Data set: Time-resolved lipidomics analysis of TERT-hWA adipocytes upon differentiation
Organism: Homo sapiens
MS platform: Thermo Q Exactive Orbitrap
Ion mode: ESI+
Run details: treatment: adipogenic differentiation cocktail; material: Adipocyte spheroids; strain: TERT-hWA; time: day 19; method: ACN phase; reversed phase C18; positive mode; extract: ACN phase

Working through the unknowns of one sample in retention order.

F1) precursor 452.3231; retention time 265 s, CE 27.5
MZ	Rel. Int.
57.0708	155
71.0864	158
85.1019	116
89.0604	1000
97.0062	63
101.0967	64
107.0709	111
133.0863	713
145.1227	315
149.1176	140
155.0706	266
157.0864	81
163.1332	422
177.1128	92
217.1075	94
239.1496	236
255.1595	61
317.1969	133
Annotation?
Likely Bis[2-(2-butoxyethoxy)ethyl] hexandioate, CCCCOCCOCCOC(=O)CCCCC(=O)OCCOCCOCCCC (C22H42O8, [M+NH4]+). The spectrum may be mixed.
Assigned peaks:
  57.0708: C4H9+
  71.0864: C5H11+
  85.1019: C6H13+
  89.0604: C4H9O2+
  101.0967: C6H13O+
  107.0709: C4H11O3+
  133.0863: C6H13O3+
  145.1227: C8H17O2+
  149.1176: C7H17O3+
  155.0706: C8H11O3+
  157.0864: C8H13O3+
  163.1332: C8H19O3+
  177.1128: C8H17O4+
  217.1075: C10H17O5+
  239.1496: C10H23O6+
Ranked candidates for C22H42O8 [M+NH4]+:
  0.71 Bis[2-(2-butoxyethoxy)ethyl] hexandioate, CCCCOCCOCCOC(=O)CCCCC(=O)OCCOCCOCCCC
  0.29 none of these

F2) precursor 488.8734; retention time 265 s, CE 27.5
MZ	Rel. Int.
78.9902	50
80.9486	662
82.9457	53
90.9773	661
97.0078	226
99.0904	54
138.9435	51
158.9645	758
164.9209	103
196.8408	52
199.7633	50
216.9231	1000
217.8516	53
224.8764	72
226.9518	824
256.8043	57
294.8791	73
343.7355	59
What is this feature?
Likely inorganic or metal-containing ion.

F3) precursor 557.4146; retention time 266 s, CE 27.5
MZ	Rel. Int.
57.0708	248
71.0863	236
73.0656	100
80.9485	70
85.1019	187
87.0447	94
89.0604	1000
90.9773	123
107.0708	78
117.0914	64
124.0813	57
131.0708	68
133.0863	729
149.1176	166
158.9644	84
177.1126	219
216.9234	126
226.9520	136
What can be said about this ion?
Likely multiply charged ion. This ion alone may not settle the call.

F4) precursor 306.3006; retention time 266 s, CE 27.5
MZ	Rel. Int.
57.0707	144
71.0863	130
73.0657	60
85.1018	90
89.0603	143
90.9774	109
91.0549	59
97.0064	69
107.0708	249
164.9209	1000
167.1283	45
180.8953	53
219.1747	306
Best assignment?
Likely formula C17H36O3 ([M+NH4]+, ion C17H40NO3+). Much of the strong signal is not assigned to this ion.

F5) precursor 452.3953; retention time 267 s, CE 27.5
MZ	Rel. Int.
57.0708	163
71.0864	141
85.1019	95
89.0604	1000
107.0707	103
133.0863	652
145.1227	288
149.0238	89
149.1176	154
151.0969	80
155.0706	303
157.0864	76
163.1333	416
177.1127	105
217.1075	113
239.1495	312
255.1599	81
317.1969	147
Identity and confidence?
Likely formula C24H50O6 ([M+NH4]+, ion C24H54NO6+).
Assigned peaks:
  57.0708: C4H9+
  71.0864: C5H11+
  85.1019: C6H13+
  107.0707: C4H11O3+
  145.1227: C8H17O2+
  149.1176: C7H17O3+
  151.0969: C6H15O4+
  155.0706: C8H11O3+
  157.0864: C8H13O3+
  163.1333: C8H19O3+
  239.1495: C10H23O6+
Ranked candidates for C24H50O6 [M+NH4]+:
  0.20 CCCCCCCCCCCCCCOCCOCCOCCOCCOCCO
  0.09 CCCCCCCCCCOCCOCCOCCOCCOCCOCCCC
  0.71 none of these

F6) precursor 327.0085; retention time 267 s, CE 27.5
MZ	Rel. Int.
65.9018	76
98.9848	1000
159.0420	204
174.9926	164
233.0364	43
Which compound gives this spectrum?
Tentative composition C9H19Cl3O4P+.

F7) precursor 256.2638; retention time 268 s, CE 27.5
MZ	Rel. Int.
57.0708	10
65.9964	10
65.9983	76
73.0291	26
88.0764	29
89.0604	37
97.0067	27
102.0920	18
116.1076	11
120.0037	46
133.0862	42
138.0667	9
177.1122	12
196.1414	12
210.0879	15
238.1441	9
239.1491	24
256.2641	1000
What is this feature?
Tentative composition C16H34NO+. The call may need more than this one scan.

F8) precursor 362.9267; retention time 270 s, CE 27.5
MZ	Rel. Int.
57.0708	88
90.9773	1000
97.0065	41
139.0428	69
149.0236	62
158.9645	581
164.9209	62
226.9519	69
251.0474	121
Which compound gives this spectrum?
Likely salt cluster ion: C5H5O10Na6+.
